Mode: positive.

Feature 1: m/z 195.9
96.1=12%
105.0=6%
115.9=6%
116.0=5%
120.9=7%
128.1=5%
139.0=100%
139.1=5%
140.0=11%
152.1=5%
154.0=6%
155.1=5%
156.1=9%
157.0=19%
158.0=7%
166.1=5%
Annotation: Likely inorganic or metal-containing ion. It comes off at 293 s.

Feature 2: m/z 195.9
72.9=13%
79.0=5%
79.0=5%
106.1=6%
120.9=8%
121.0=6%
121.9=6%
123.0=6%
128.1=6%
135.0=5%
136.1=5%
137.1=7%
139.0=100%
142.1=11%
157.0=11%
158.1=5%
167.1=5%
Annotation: Likely inorganic or metal-containing ion. It comes off at 297 s.

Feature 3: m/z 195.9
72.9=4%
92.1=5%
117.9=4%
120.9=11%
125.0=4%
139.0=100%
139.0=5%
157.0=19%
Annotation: Likely inorganic or metal-containing ion. This scan alone may not settle the call. It comes off at 294 s.

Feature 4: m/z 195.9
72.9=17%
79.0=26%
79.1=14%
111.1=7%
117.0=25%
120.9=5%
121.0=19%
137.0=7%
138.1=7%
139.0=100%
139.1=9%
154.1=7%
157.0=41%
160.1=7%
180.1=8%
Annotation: Likely inorganic or metal-containing ion. This scan alone may not settle the call. It comes off at 293 s.

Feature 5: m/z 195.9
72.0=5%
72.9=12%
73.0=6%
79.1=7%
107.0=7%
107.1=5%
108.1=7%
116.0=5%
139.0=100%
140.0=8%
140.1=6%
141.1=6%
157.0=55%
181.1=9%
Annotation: Likely inorganic or metal-containing ion. It comes off at 311 s.

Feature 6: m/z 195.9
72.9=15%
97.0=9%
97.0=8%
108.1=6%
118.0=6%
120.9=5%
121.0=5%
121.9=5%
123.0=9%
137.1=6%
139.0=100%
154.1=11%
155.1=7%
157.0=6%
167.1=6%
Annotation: Likely inorganic or metal-containing ion. It comes off at 282 s.

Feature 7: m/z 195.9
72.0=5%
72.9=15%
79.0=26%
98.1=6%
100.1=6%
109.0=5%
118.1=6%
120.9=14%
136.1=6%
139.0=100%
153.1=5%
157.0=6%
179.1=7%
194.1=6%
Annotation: Likely inorganic or metal-containing ion. It comes off at 304 s.

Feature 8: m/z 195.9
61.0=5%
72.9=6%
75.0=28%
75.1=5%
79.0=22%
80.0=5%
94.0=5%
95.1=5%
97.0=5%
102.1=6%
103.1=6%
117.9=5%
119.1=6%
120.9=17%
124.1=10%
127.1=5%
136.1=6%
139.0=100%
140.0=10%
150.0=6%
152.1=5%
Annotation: Likely inorganic or metal-containing ion. It comes off at 270 s.
